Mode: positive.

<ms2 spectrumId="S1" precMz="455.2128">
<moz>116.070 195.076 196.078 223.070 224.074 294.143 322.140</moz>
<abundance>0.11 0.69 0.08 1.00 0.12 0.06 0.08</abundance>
<assignment>"C5H10NO2+" "C9H11N2O3+" "" "C10H11N2O4+" "" "C14H20N3O4+" ""</assignment>
</ms2>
Best ion formula, uncertain: C20H31N4O8+. This ion alone may not settle the call. Elutes at 2.5 min.

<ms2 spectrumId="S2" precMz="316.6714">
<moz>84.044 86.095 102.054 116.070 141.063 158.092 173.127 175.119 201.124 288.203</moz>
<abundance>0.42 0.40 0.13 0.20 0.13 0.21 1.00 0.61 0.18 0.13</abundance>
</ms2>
Low-mass fragments fit 116.070 C5H10NO2+, 102.054 C4H8NO2+, 86.095 C5H12N+, 84.044 C4H6NO+. Formula: undetermined. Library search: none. Elutes at 0.9 min.

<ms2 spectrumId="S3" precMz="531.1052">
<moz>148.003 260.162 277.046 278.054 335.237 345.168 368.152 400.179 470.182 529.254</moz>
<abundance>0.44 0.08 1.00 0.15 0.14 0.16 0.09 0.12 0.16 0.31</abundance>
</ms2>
The ion is C30H20NaO8+. This scan alone may not settle the call. Some main peaks are unassigned, so the spectrum may be mixed. Elutes at 4.1 min.

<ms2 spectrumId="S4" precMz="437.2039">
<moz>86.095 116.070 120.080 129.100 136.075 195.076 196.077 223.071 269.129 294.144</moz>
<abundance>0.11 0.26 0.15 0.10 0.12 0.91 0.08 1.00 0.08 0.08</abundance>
<assignment>"C5H12N+" "C5H10NO2+" "C8H10N+" "" "C8H10NO+" "C9H11N2O3+" "" "C10H11N2O4+" "" "C14H20N3O4+"</assignment>
</ms2>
Best ion formula, uncertain: C20H29N4O7+. Elutes at 2.9 min.

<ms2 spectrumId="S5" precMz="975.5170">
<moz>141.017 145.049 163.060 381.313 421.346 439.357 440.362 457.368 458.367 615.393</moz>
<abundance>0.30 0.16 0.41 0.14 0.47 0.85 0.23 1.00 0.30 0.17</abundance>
<assignment>"C6H5O4+" "C6H9O4+" "C6H11O5+" "C27H41O+" "C30H45O+" "C30H47O2+" "" "" "" "C29H59O13+"</assignment>
</ms2>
C48H79O20+; most likely C48H78O20 as [M+H]+. No structure assigned. Elutes at 4.4 min.

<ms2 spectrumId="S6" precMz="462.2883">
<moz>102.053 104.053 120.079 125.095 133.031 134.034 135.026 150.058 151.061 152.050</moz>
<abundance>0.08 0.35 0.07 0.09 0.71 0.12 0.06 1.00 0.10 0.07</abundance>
<assignment>"" "C4H10NS+" "" "C8H13O+" "C5H9O2S+" "" "C8H7S+" "C5H12NO2S+" "" ""</assignment>
</ms2>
Best ion formula, uncertain: C23H44NO6S+. Elutes at 4.0 min.

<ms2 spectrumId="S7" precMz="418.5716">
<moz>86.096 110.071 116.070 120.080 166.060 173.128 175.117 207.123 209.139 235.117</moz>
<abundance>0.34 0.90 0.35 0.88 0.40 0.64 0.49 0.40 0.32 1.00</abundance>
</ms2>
Low-mass fragments fit 120.080 C8H10N+, 116.070 C5H10NO2+, 86.096 C5H12N+. Formula: undetermined. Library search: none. Elutes at 3.6 min.

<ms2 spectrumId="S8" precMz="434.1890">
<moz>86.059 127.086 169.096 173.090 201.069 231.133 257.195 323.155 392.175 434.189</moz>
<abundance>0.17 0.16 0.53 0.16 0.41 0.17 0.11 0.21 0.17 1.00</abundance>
<assignment>"C4H8NO+" "C6H11N2O+" "C8H13N2O2+" "" "" "C10H19N2O4+" "C12H25N4O2+" "C12H27N4O2S2+" "C15H30N5O3S2+ (loss of C2H2O)" "C17H32N5O4S2+ precursor"</assignment>
</ms2>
C17H32N5O4S2+; most likely C17H31N5O4S2 as [M+H]+. No structure assigned. This scan alone may not settle the call. Elutes at 0.7 min.

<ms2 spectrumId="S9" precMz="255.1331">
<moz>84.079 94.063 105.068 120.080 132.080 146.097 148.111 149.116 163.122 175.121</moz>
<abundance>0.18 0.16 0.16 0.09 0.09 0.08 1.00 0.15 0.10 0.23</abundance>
<assignment>"C5H10N+" "" "" "C8H10N+" "C9H10N+" "" "C10H14N+" "" "C10H15N2+ (loss of C2H4O4)" "C11H15N2+ (loss of CH4O4)"</assignment>
</ms2>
C12H19N2O4+; most likely C12H18N2O4 as [M+H]+. No structure assigned. Elutes at 1.2 min.
Possible structures for C12H18N2O4 [M+H]+ (probability): pyrraline, NC(CCCCn1c(C=O)ccc1CO)C(=O)O (0.30) | not listed (0.70)

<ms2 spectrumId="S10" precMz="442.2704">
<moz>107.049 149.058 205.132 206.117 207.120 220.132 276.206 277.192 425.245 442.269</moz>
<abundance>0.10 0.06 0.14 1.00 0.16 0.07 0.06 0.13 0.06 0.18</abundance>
<assignment>"C7H7O+" "" "C12H17N2O+" "C12H16NO2+" "" "C13H18NO2+" "C16H26N3O+" "" "" "C25H36N3O4+ precursor"</assignment>
</ms2>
C25H36N3O4+; most likely C25H35N3O4 as [M+H]+. No structure assigned. Class: Phenols. Elutes at 3.3 min.
Possible structures for C25H35N3O4 [M+H]+ (probability): NCCCCN(CCCNC(=O)CCc1ccc(O)cc1)C(=O)CCc1ccc(O)cc1 (in silico) (0.11) | O=C(CCc1ccc(O)cc1)NCCCCNCCCNC(=O)CCc1ccc(O)cc1 (in silico) (0.05) | not listed (0.84)

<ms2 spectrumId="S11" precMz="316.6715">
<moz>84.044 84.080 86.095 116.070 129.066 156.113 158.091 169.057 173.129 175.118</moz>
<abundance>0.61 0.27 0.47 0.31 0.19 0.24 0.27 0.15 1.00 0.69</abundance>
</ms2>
Low-mass fragments fit 116.070 C5H10NO2+, 86.095 C5H12N+, 84.080 C5H10N+, 84.044 C4H6NO+. Formula: undetermined. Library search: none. Elutes at 0.9 min.

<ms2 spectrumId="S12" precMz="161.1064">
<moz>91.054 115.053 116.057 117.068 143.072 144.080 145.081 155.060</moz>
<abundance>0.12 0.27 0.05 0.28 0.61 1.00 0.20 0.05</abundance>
<assignment>"C7H7+ (loss of C3H6N2)" "C9H7+ (loss of CH6N2)" "" "C9H9+ (loss of CH4N2)" "C10H9N+•" "C10H10N+ (loss of NH3)" "" ""</assignment>
</ms2>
Likely Tryptamine, NCCc1c[nH]c2ccccc12 (C10H12N2, [M+H]+). Elutes at 1.7 min.
Possible structures for C10H12N2 [M+H]+ (probability): Tryptamine, NCCc1c[nH]c2ccccc12 (0.83) | not listed (0.17)

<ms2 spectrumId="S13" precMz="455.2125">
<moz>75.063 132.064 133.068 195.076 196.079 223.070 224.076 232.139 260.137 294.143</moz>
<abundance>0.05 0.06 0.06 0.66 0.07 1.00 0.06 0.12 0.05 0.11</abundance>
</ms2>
Formula: undetermined. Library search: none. Elutes at 2.4 min.

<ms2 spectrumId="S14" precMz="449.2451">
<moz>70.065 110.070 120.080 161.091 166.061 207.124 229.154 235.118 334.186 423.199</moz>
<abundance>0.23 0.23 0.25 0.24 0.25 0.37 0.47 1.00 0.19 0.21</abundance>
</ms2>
Probably not a sample metabolite as such: magnesium adduct ion, MgC17H37N4O8+. Elutes at 3.7 min.

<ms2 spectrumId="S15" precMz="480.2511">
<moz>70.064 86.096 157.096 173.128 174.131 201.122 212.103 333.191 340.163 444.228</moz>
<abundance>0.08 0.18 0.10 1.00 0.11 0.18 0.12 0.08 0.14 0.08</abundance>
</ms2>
Low-mass fragments fit 86.096 C5H12N+, 70.064 C4H8N+. Formula: undetermined. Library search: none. Elutes at 3.0 min.

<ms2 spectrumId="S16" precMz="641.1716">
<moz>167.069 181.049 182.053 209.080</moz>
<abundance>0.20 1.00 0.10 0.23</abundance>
<assignment>"C9H11O3+" "C9H9O4+" "" "C11H13O4+"</assignment>
</ms2>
Best ion formula, uncertain: C28H33O17+. Elutes at 3.8 min.

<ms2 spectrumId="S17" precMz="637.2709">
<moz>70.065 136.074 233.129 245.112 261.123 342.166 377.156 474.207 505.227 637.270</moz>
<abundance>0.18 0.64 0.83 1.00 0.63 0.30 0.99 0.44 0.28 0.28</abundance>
<assignment>"C4H8N+" "C8H10NO+" "" "C10H17N2O5+" "C14H17N2O3+" "" "" "C20H32N3O10+" "C24H33N4O8+" "C29H41N4O12+ precursor"</assignment>
</ms2>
C29H41N4O12+; most likely C29H40N4O12 as [M+H]+. No structure assigned. Elutes at 0.9 min.

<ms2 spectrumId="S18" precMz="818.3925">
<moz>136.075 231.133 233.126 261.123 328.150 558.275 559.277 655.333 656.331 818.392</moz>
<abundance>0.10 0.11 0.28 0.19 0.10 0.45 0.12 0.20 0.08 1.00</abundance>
<assignment>"C8H10NO+" "" "" "C14H17N2O3+" "" "" "" "" "" "C38H56N7O13+ precursor"</assignment>
</ms2>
Best ion formula, uncertain: C38H56N7O13+. Elutes at 2.8 min.

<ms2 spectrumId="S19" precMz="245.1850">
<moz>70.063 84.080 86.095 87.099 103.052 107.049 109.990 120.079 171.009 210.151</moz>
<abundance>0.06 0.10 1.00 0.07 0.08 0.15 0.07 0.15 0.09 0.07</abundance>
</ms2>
The ion is C12H25N2O3+. This scan alone may not settle the call. Some main peaks are unassigned, so the spectrum may be mixed. Elutes at 2.9 min.

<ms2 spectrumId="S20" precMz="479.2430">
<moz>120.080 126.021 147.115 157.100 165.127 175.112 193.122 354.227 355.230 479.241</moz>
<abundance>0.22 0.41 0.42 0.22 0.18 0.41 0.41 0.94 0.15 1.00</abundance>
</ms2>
Low-mass fragments fit 165.127 C11H17O+, 157.100 C12H13+, 120.080 C8H10N+. Formula: undetermined. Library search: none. Elutes at 3.6 min.

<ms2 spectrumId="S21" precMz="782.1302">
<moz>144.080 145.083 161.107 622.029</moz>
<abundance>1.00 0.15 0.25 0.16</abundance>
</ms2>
Low-mass fragments fit 161.107 C10H13N2+, 144.080 C10H10N+. Formula: undetermined. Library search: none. Elutes at 1.7 min.

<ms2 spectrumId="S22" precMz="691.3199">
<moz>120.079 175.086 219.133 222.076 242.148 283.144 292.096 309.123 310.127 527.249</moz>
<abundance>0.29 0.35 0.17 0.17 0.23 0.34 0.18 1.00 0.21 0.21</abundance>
<assignment>"C8H10N+" "C10H11N2O+" "C9H19N2O4+" "C14H10N2O+•" "C11H20N3O3+" "C17H19N2O2+" "" "C18H17N2O3+" "" ""</assignment>
</ms2>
Best ion formula, uncertain: C33H47N4O12+. This scan alone may not settle the call. Elutes at 3.4 min.

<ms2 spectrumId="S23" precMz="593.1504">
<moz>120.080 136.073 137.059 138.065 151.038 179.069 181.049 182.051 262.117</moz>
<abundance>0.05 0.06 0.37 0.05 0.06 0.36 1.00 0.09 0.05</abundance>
<assignment>"" "" "C8H9O2+" "" "C8H7O3+" "C10H11O3+" "C9H9O4+" "" ""</assignment>
</ms2>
Best ion formula, uncertain: C27H29O15+. Elutes at 3.8 min.

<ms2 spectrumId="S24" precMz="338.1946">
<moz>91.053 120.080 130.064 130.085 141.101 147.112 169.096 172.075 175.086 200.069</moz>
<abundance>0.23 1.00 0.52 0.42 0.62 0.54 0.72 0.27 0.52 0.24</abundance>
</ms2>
Best ion formula, uncertain: C16H29NNaO5+. This ion alone may not settle the call. Elutes at 2.9 min.

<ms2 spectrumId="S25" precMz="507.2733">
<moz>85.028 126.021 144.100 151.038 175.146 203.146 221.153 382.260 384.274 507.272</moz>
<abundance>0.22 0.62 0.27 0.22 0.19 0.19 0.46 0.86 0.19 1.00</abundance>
<assignment>"C4H5O2+" "C2H8NO3S+" "" "C8H7O3+" "C13H19+" "C11H23OS+" "C14H21O2+" "C18H40NO5S+" "C21H38NO5+" "C23H43N2O8S+ precursor"</assignment>
</ms2>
Best ion formula, uncertain: C23H43N2O8S+. Elutes at 4.2 min.
Possible structures for C23H42N2O8S [M+H]+ (probability): C[N+](C)(C)CC(CC(=O)[O-])OC(=O)CCCCCCCC=CCCCC(=O)NCCS(=O)(=O)O (in silico) (0.19) | not listed (0.81)

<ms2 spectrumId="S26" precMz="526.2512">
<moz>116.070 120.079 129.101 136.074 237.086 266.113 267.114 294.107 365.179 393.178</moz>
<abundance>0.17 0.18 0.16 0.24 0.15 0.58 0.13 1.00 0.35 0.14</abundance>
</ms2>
Low-mass fragments fit 120.079 C8H10N+, 116.070 C5H10NO2+. Formula: undetermined. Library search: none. Elutes at 2.9 min.

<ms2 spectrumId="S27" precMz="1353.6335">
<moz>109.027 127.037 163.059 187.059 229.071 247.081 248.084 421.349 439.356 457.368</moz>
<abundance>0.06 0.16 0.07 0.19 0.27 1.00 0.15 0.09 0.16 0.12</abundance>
<assignment>"C6H5O2+" "C6H7O3+" "C6H11O5+" "C8H11O5+" "C10H13O6+" "C10H15O7+" "" "C23H49O6+" "C30H47O2+" "C30H49O3+"</assignment>
</ms2>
Best ion formula, uncertain: C63H101O31+. Elutes at 4.4 min.

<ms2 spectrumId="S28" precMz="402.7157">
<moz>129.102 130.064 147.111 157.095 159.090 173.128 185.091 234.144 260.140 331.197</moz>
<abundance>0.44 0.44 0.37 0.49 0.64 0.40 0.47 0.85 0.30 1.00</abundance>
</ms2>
Low-mass fragments fit 159.090 C10H11N2+, 147.111 C6H15N2O2+, 130.064 C9H8N+. Formula: undetermined. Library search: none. Elutes at 2.9 min.

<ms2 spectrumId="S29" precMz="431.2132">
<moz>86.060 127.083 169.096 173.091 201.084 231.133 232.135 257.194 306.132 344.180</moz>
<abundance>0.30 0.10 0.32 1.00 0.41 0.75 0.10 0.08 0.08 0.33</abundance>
<assignment>"C4H8NO+" "" "C8H13N2O2+" "C7H13N2O3+" "" "C10H19N2O4+" "" "C12H25N4O2+" "C16H20NO5+" "C15H26N3O6+ (loss of C3H5NO2)"</assignment>
</ms2>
C18H31N4O8+; most likely C18H30N4O8 as [M+H]+. No structure assigned. Elutes at 0.6 min.
Possible structures for C18H30N4O8 [M+H]+ (probability): CC(C)C(NC(=O)C1CC(O)CN1C(=O)C1CC(O)CN1C(=O)C(N)CO)C(=O)O (in silico) (0.18) | not listed (0.82)

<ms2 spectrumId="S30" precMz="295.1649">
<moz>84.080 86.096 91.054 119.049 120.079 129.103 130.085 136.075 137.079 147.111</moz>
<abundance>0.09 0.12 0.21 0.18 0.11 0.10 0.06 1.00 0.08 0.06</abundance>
<assignment>"C5H10N+" "C5H12N+" "C7H7+" "C8H7O+" "" "" "C6H12NO2+" "C8H10NO+" "" ""</assignment>
</ms2>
Likely H-Tyr-Leu-OH, CC(C)CC(NC(=O)C(N)Cc1ccc(O)cc1)C(=O)O or a close isomer (C15H22N2O4, [M+H]+). Class: Carboxylic acids and derivatives. Elutes at 2.8 min.
Possible structures for C15H22N2O4 [M+H]+ (probability): H-Tyr-Leu-OH, CC(C)CC(NC(=O)C(N)Cc1ccc(O)cc1)C(=O)O (0.38) | H-Tyr-Ile-OH, CCC(C)C(NC(=O)C(N)Cc1ccc(O)cc1)C(=O)O (0.09) | not listed (0.53)

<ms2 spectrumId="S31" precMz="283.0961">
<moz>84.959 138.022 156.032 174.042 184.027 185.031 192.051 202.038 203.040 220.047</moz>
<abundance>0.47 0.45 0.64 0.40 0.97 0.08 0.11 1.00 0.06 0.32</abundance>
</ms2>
Probably not a sample metabolite as such: calcium adduct ion, CaC11H19N2O4+. Elutes at 0.8 min.

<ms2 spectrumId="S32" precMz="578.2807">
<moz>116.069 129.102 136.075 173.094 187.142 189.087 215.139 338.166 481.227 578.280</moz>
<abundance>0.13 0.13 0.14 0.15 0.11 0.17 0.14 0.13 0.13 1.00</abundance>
<assignment>"" "C6H13N2O+" "C8H10NO+" "C10H11N3+•" "" "C7H13N2O4+" "C10H19N2O3+" "C11H24N5O7+" "C22H33N4O8+ (loss of C5H7NO)" "C27H40N5O9+ precursor"</assignment>
</ms2>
C27H40N5O9+; most likely C27H39N5O9 as [M+H]+. No structure assigned. This scan alone may not settle the call. Elutes at 3.3 min.
Possible structures for C27H39N5O9 [M+H]+ (probability): CC(C)CC(NC(=O)C(Cc1ccccc1)NC(=O)C(N)CC(=O)O)C(=O)N1CCCC1C(=O)NC(CO)C(=O)O (in silico) (0.09) | CCC(C)C(NC(=O)C(Cc1ccccc1)NC(=O)C(N)CC(=O)O)C(=O)N1CCCC1C(=O)NC(CO)C(=O)O (in silico) (0.06) | not listed (0.85)

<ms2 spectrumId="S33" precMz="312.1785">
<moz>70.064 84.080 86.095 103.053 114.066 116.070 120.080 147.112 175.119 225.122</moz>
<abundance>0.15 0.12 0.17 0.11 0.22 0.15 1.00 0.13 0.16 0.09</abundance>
<assignment>"C4H8N+" "C5H10N+" "C5H12N+" "" "C4H8N3O+" "C5H10NO2+" "C8H10N+" "C6H15N2O2+" "C6H15N4O2+" ""</assignment>
</ms2>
Best ion formula, uncertain: C12H22N7O3+. The call may need more than this one scan. Elutes at 2.9 min.

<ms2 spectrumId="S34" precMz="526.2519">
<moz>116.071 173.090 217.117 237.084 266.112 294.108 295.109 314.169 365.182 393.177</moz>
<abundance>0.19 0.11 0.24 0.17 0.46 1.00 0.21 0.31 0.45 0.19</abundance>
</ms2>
Formula: undetermined. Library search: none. Elutes at 3.0 min.

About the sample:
Species: Acinonyx jubatus
Acquired on: maXis
Time: DAY 18
Health: healthy
Material: feces
Method: C18 positive ESI maXis
Project: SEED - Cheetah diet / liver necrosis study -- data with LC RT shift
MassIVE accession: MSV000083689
